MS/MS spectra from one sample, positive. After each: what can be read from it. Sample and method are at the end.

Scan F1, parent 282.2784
95.0852|7.5 [C7H11+]
97.0645|3.3 [C6H9O+]
97.1008|12.1 [C7H13+]
100.0754|6.0 [C5H10NO+]
107.0852|2.7 [C8H11+]
109.1009|7.0 [C8H13+]
111.0802|5.1 [C7H11O+]
111.1166|9.2 [C8H15+]
114.0911|10.3 [C6H12NO+]
121.1010|6.6 [C9H13+]
123.1166|4.3 [C9H15+]
125.0960|4.4 [C8H13O+]
125.1323|3.5 [C9H17+]
128.1069|8.6 [C7H14NO+]
135.1167|10.7 [C10H15+]
137.1323|3.0 [C10H17+]
139.1117|4.5 [C9H15O+]
142.1225|5.8 [C8H16NO+]
149.1323|10.6 [C11H17+]
151.1479|2.7 [C11H19+]
153.1274|3.6 [C10H17O+]
156.1382|4.6 [C9H18NO+]
163.1480|6.4
165.1635|2.5 [C12H21+]
167.1430|2.3 [C11H19O+]
170.1537|3.7 [C10H20NO+]
177.1637|5.0
181.1587|1.8 [C12H21O+]
184.1696|3.4 [C11H22NO+ loss of C7H14]
191.1793|3.9
198.1850|3.0 [C12H24NO+ loss of C6H12]
212.2008|3.7 [C13H26NO+ loss of C5H10]
226.2165|3.0 [C14H28NO+ loss of C4H8]
247.2419|34.9 [C18H31+ loss of H2O + NH3]
265.2523|30.4 [C18H33O+ loss of NH3]
282.2789|100.0 [C18H36NO+ precursor]
ID: Tentatively the lipid FA 18:1 amide (C18H35NO, [M+H]+). Estimated probability 0.61. RT 3024 s.

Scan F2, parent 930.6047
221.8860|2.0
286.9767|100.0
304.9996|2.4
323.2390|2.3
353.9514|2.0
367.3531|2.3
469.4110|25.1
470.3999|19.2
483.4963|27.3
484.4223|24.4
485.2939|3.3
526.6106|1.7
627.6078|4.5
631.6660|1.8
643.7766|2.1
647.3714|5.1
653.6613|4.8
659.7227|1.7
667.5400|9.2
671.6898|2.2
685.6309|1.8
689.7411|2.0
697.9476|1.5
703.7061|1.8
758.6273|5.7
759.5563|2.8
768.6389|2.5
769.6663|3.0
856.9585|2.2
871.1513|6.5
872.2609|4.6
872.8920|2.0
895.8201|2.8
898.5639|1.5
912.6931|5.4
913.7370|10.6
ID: Tentative composition C49H89NO13P+. A better scan would help confirm this. RT 3025 s.

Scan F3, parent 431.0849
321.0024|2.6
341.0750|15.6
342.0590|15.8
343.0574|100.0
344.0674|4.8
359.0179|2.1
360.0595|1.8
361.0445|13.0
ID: No confident formula. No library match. RT 3027 s.

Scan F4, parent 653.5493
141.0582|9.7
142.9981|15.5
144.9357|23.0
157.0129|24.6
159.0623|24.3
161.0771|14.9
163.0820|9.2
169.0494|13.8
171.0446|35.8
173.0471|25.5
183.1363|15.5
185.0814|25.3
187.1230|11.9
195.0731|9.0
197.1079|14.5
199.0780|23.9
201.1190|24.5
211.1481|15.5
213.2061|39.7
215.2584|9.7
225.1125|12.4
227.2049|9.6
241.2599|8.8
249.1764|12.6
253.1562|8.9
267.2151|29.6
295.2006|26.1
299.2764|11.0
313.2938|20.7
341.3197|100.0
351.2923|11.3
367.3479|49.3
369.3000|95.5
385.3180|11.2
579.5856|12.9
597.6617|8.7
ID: Ion formula C43H73O4+; adduct and structure open. A better scan would help confirm this. RT 3031 s.

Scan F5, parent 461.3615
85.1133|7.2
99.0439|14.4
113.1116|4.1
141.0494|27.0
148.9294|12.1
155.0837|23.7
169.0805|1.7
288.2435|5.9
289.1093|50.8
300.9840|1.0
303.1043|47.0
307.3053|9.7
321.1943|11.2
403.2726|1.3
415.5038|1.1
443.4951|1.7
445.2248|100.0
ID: Tentative composition C29H49O4+. A better scan would help confirm this. Much of the strong signal is not assigned to this ion. RT 3032 s.

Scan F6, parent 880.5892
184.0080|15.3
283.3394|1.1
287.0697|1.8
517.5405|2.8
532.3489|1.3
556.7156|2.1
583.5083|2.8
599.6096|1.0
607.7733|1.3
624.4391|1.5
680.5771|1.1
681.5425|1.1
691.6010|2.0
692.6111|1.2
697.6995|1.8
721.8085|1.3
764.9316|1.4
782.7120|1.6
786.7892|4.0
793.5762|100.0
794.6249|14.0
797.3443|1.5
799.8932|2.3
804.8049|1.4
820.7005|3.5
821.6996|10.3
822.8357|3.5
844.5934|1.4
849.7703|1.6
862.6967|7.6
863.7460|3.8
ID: Tentative composition C45H87NO13P+. A better scan would help confirm this. RT 3034 s.

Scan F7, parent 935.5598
282.9639|32.3
651.4372|1.9
653.6166|15.8
675.5847|100.0
676.5901|1.7
693.6032|4.6 [C43H81O6+]
ID: Likely the lipid PI 40:5 (C49H85O13P, [M+Na]+). A better scan would help confirm this. Estimated probability 0.89. RT 3038 s.

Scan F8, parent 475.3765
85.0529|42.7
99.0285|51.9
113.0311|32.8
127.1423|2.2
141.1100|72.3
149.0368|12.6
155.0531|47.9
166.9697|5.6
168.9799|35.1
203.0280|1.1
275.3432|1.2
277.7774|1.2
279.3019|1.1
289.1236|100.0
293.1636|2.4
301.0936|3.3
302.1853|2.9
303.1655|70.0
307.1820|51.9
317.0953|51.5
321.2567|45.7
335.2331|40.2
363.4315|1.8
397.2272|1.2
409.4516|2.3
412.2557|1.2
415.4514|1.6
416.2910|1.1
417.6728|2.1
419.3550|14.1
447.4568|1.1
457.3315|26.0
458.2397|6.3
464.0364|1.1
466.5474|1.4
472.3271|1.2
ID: Tentative composition C30H51O4+. A better scan would help confirm this. Much of the strong signal is not assigned to this ion. RT 3041 s.

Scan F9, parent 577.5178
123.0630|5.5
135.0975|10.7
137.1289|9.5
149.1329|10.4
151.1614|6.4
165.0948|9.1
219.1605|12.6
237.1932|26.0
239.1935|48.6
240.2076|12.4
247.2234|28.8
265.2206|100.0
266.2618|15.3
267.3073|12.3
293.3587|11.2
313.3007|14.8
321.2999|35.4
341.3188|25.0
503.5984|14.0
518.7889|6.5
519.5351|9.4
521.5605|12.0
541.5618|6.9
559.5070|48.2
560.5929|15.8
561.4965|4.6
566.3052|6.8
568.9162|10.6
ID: Tentative composition C37H69O4+. RT 3043 s.

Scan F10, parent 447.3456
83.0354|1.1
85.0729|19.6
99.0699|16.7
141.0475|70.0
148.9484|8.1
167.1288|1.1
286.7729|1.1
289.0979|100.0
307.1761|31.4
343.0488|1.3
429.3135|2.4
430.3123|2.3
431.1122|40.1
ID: Tentative composition C28H47O4+. A better scan would help confirm this. Much of the strong signal is not assigned to this ion. RT 3046 s.

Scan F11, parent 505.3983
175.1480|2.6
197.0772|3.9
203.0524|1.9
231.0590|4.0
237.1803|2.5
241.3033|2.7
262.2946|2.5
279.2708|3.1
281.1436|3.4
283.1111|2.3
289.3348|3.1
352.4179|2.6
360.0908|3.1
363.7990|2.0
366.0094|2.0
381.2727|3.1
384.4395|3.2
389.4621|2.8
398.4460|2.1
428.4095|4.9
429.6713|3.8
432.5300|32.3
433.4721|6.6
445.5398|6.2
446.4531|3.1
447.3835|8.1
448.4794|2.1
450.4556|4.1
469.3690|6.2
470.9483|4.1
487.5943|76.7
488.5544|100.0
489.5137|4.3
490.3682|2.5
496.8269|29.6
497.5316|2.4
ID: Ion formula C30H53N2O4+; adduct and structure open. A better scan would help confirm this. Much of the strong signal is not assigned to this ion. RT 3072 s.

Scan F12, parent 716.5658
164.1620|1.0
183.9936|17.9
185.0188|2.6
376.2650|1.2
385.2551|1.5
394.1017|1.3
397.2603|1.3
453.4895|1.1
478.3985|1.6
485.3622|1.4
503.4458|1.2
536.6306|16.3
553.7009|1.9
554.5818|4.6
555.9941|1.2
573.7363|1.7
574.6921|3.5
575.6295|26.4
606.5335|1.8
609.4579|1.1
619.0704|2.1
619.7009|2.5
627.6472|1.7
655.2410|1.8
656.6146|1.2
657.6666|3.4
658.6417|6.7
661.8530|1.0
673.3976|1.2
674.8091|1.5
677.7164|1.2
680.6652|1.3
681.6515|2.0
698.5580|100.0 [C40H76NO8+ loss of H2O]
699.4810|15.0
700.4196|1.0
ID: Tentatively the lipid HexCer 34:1;O3 (C40H77NO9, [M+H]+). Estimated probability 0.69. RT 3077 s.

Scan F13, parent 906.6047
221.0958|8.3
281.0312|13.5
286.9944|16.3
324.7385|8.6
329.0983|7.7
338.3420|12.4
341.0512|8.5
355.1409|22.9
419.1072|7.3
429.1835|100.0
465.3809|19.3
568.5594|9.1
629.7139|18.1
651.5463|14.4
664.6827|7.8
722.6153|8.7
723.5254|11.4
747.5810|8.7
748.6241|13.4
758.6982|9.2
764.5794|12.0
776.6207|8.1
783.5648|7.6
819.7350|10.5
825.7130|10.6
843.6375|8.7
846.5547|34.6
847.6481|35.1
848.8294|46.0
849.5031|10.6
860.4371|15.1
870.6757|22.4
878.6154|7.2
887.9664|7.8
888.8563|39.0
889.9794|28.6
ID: Tentative composition C47H89NO13P+. A better scan would help confirm this. RT 3083 s.

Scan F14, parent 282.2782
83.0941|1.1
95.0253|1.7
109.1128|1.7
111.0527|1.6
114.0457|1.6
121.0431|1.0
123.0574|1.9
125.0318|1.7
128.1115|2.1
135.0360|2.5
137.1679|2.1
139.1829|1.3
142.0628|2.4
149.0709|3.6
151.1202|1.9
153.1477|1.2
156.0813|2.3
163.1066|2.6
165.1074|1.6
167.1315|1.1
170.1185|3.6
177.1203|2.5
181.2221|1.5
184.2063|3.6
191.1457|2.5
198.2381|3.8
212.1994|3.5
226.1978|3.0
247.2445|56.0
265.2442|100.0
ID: Ion formula C18H36NO+; adduct and structure open. A better scan would help confirm this. Much of the strong signal is not assigned to this ion. RT 3090 s.

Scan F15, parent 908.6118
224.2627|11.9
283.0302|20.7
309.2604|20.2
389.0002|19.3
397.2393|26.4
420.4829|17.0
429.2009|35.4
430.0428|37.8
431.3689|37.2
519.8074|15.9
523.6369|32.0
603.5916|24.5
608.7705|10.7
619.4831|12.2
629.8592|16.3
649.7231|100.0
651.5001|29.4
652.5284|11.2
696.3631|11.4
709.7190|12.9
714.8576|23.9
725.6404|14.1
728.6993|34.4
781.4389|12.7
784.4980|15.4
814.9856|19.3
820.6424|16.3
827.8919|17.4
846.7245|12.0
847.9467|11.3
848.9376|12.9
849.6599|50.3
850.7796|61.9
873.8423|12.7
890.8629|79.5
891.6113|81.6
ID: Tentative composition C47H89NO13P+. What was isolated is the M+2 isotope of that ion. RT 3092 s.

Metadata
Species: Homo sapiens
MS platform: LTQ Orbitrap Velos
Preparation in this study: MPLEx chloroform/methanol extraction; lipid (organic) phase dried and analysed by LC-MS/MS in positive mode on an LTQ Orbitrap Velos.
Time: 3 hours
Treatment: MERS-CoV expressing RFP infection
Material: Calu-3 2B4 cells
Method: lipidomics, positive mode
Project: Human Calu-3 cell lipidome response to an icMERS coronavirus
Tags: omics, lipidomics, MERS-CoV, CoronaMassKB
